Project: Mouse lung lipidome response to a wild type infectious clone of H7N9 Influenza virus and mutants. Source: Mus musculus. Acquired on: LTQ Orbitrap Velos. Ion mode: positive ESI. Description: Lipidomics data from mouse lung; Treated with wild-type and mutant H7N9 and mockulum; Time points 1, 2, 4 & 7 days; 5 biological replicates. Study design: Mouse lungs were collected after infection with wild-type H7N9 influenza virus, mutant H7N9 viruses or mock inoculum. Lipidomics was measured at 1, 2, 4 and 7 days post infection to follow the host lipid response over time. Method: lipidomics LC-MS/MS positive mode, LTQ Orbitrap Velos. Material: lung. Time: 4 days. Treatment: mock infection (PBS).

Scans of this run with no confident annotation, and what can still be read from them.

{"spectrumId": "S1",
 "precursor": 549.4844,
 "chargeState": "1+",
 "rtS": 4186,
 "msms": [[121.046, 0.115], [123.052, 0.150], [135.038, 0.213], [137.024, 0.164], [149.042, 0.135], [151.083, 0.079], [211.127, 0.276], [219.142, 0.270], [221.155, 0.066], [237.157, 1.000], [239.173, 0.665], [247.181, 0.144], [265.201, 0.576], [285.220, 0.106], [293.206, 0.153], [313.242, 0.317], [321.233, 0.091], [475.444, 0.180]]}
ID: Composition C35H65O4+; not identified further. A better scan would help confirm this. Some main peaks are unassigned, so the spectrum may be mixed.

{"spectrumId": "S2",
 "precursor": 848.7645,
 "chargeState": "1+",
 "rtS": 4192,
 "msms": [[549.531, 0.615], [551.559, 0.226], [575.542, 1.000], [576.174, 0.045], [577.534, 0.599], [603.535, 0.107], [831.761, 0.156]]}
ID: Composition C53H102NO6+; not identified further. A better scan would help confirm this.

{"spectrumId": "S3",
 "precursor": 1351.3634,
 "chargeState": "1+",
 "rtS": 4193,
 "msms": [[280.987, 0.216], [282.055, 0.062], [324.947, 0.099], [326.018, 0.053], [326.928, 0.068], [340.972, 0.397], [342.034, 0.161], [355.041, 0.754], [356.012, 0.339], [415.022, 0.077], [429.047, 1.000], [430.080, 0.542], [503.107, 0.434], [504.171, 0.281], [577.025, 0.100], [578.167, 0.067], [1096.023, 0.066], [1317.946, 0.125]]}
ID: Reads as siloxane background ion. A better scan would help confirm this.

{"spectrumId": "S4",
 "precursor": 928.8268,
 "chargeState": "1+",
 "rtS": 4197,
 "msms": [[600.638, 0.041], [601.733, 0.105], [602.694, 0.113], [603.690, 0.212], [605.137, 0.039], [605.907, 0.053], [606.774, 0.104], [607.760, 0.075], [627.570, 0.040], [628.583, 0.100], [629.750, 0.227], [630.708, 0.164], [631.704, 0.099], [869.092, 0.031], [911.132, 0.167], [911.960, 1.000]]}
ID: Best ion formula, uncertain: C59H110NO6+. Some main peaks are unassigned, so the spectrum may be mixed.

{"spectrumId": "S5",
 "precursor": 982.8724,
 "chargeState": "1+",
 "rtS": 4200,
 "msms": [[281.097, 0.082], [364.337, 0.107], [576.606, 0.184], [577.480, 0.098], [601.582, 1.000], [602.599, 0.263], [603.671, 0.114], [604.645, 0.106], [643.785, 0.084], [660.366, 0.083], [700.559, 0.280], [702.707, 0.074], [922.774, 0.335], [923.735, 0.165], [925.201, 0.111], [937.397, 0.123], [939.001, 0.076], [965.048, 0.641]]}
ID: Best ion formula, uncertain: C63H116NO6+.

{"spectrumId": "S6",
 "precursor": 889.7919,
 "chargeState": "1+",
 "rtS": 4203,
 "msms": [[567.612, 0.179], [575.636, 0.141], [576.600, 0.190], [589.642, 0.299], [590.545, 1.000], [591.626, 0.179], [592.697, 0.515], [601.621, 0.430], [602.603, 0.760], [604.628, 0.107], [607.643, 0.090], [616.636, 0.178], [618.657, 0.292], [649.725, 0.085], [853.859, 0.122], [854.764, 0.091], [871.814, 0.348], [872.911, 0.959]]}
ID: Best ion formula, uncertain: C55H105N2O6+. Another ion of the same compound would help confirm this.

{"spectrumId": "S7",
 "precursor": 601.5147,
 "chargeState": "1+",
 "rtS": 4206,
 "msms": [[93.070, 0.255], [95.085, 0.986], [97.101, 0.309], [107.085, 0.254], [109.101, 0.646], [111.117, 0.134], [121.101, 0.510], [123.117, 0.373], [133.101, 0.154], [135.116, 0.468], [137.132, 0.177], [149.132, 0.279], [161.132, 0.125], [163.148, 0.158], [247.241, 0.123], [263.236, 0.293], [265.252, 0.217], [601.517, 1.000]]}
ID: C39H69O4+; most likely C39H70O5 as [M+H-H2O]+. No structure assigned.
Peak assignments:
- 601.517: C39H69O4+ precursor
- 265.252: C18H33O+
- 263.236: C18H31O+
- 247.241: C18H31+
- 163.148: C12H19+
- 161.132: C12H17+
- 149.132: C11H17+
- 137.132: C10H17+
- 135.116: C10H15+
- 133.101: C10H13+
- 123.117: C9H15+
- 121.101: C9H13+
- 111.117: C8H15+
- 109.101: C8H13+
- 107.085: C8H11+
- 97.101: C7H13+
- 95.085: C7H11+
- 93.070: C7H9+

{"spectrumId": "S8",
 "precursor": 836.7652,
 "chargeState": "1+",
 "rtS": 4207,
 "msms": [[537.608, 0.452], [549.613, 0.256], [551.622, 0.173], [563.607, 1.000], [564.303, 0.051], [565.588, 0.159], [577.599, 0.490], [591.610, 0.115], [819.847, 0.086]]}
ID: Composition C52H102NO6+; not identified further. A better scan would help confirm this.

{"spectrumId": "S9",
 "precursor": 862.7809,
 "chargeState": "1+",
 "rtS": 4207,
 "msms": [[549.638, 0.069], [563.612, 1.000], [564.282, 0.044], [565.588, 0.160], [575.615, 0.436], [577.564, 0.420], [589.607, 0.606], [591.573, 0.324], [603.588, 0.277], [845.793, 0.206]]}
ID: Best ion formula, uncertain: C54H104NO6+.

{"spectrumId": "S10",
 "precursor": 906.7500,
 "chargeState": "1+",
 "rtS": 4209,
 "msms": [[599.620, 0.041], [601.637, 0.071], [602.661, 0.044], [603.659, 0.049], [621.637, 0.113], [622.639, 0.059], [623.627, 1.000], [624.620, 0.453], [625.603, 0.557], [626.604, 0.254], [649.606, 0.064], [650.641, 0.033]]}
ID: Best ion formula, uncertain: C58H100NO6+.

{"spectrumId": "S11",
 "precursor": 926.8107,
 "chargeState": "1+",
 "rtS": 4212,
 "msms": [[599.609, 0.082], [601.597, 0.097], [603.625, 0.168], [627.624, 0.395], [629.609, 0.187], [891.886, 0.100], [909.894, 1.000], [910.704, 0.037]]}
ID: Composition C59H108NO6+; not identified further. A better scan would help confirm this. Some main peaks are unassigned, so the spectrum may be mixed.

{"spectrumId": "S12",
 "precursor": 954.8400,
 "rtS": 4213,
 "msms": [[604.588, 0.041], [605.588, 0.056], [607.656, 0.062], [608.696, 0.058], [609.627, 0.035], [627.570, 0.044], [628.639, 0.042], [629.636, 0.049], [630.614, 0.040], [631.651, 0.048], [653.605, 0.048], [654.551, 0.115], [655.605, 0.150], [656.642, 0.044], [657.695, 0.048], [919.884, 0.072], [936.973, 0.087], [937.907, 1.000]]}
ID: Best ion formula, uncertain: C61H112NO6+. A better scan would help confirm this. Some main peaks are unassigned, so the spectrum may be mixed.

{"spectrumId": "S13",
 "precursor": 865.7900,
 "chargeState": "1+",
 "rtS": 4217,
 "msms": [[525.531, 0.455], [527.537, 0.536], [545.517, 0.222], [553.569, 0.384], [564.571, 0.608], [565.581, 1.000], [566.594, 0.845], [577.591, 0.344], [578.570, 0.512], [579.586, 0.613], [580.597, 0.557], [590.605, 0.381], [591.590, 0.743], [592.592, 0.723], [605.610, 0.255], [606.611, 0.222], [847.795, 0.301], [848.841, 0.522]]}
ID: Best ion formula, uncertain: C53H105N2O6+. Another ion of the same compound would help confirm this.

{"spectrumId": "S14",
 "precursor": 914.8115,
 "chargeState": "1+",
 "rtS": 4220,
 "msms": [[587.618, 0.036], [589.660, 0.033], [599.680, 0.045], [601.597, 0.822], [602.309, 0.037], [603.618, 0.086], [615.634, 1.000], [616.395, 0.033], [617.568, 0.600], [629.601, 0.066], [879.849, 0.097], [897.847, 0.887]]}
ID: Best ion formula, uncertain: C58H108NO6+.

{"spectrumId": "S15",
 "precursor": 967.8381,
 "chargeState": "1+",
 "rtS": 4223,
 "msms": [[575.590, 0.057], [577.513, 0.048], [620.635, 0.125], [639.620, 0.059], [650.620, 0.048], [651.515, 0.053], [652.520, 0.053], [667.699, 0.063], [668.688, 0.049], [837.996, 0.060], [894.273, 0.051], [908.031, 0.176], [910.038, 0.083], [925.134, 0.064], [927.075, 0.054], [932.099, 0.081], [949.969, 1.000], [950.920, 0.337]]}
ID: Best ion formula, uncertain: C61H111N2O6+. Another ion of the same compound would help confirm this.
